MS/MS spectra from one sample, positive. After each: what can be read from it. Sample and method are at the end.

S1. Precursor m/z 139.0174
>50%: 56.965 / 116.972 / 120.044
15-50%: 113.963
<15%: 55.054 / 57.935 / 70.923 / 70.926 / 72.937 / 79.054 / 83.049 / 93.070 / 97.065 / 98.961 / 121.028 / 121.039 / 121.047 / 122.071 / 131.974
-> Reads as inorganic or metal-containing ion. Estimated probability 0.80. tR 732 s.

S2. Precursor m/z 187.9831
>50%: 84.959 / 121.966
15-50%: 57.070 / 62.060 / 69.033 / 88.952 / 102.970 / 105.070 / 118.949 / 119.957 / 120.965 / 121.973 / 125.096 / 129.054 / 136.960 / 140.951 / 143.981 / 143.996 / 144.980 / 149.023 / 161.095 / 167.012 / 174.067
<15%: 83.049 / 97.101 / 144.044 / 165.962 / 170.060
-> Reads as inorganic or metal-containing ion. A better scan would help confirm this. Estimated probability 0.78. tR 731 s.

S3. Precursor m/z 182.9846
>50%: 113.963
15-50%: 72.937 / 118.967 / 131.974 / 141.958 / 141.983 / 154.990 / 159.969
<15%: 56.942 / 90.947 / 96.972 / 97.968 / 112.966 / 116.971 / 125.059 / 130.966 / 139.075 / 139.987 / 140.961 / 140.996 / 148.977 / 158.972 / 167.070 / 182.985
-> Reads as inorganic or metal-containing ion. Estimated probability 0.80. tR 732 s.

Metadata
Species: Alternaria
Instrument: Q Exactive
Extract: ethyl acetate
Time: 3 weeks
Method: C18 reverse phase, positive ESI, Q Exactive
Material: fungal culture extract
Project: Chemical and Genetic Fungal Diversity
MassIVE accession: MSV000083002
